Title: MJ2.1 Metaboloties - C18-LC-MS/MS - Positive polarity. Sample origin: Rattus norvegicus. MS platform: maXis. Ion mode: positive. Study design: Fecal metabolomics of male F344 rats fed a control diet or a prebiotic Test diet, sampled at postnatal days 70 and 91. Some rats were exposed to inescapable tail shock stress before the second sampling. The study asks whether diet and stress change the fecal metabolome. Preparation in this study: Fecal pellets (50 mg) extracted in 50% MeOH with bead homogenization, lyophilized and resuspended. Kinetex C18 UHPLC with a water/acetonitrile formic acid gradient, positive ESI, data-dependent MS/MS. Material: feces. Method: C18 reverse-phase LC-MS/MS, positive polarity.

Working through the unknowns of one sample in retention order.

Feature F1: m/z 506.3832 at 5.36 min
mz:81.070 ab:12 "C6H9+" | mz:86.096 ab:83 "C5H12N+" | mz:93.070 ab:7 "C7H9+" | mz:95.086 ab:7 "C7H11+" | mz:107.085 ab:10 "C8H11+" | mz:109.101 ab:25 "C8H13+"
mz:121.101 ab:9 "C9H13+" | mz:125.096 ab:7 "C8H13O+" | mz:132.102 ab:100 "C6H14NO2+" | mz:133.103 ab:6 | mz:135.117 ab:24 "C10H15+" | mz:145.101 ab:7 "C11H13+"
mz:147.117 ab:10 "C11H15+" | mz:159.117 ab:11 "C12H15+" | mz:161.132 ab:22 "C12H17+" | mz:173.133 ab:7 "C13H17+" | mz:175.148 ab:9 "C13H19+" | mz:177.129 ab:6
mz:201.165 ab:20 "C15H21+" | mz:215.180 ab:9 "C16H23+" | mz:321.257 ab:27 | mz:339.269 ab:37 | mz:371.344 ab:6 | mz:411.199 ab:23
mz:429.208 ab:8 | mz:437.264 ab:6 | mz:470.363 ab:76 "C30H48NO3+" | mz:471.363 ab:6
Ion C30H52NO5+, likely [M+H]+ of C30H51NO5; structure open. Likely class: Steroids and steroid derivatives. A better scan would help confirm this. Estimated probability 0.87.
Structure candidates for C30H51NO5 [M+H]+, most likely first: leucinodeoxycholic acid, CC(C)CC(NC(=O)CCC(C)C1CCC2C3CCC4CC(O)CCC4(C)C3CC(O)C12C)C(=O)O (0.40) | Ile-DCA, CCC(C)C(NC(=O)CCC(C)C1CCC2C3CCC4CC(O)CCC4(C)C3CC(O)C12C)C(=O)O (0.09) | Leucine conjugated chenodeoxycholic acid, CC(C)CC(NC(=O)CCC(C)C1CCC2C3C(O)CC4CC(O)CCC4(C)C3CCC12C)C(=O)O (0.03) | other (0.48)

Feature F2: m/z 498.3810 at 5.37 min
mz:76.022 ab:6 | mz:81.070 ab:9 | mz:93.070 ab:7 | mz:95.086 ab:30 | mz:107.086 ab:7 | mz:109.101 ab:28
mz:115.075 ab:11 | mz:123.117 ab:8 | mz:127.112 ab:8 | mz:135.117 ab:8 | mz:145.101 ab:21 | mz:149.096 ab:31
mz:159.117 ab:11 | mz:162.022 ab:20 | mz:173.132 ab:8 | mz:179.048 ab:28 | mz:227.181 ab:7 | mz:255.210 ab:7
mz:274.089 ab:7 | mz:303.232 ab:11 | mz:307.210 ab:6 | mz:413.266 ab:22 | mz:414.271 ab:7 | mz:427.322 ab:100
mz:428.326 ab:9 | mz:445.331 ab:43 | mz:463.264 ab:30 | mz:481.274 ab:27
Small ions: 173.132 C13H17+, 159.117 C12H15+, 145.101 C11H13+, 135.117 C10H15+, 123.117 C9H15+, 109.101 C8H13+, 107.086 C8H11+, 95.086 C7H11+, 93.070 C7H9+, 81.070 C6H9+. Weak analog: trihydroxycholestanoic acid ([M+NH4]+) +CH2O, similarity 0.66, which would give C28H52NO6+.

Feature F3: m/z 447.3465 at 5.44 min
mz:59.061 ab:9 | mz:81.070 ab:29 "C6H9+" | mz:93.070 ab:10 "C7H9+" | mz:95.085 ab:54 "C7H11+" | mz:107.086 ab:11 "C8H11+" | mz:109.101 ab:29 "C8H13+"
mz:119.085 ab:10 "C9H11+" | mz:121.101 ab:29 "C9H13+" | mz:133.065 ab:38 "C9H9O+" | mz:133.101 ab:12 "C10H13+" | mz:145.101 ab:33 "C11H13+" | mz:147.117 ab:41 "C11H15+"
mz:149.096 ab:16 "C10H13O+" | mz:159.117 ab:9 "C12H15+" | mz:161.133 ab:11 "C12H17+" | mz:171.118 ab:9 "C13H15+" | mz:173.133 ab:11 "C13H17+" | mz:175.111 ab:10 "C12H15O+"
mz:199.148 ab:10 "C15H19+" | mz:287.199 ab:11 | mz:325.253 ab:97 | mz:353.247 ab:27 | mz:365.284 ab:26 "C26H37O+" | mz:371.258 ab:100
mz:383.292 ab:11 | mz:411.290 ab:29 | mz:429.299 ab:29 | mz:430.303 ab:9
Best ion formula, uncertain: C28H47O4+. Estimated probability 0.78.
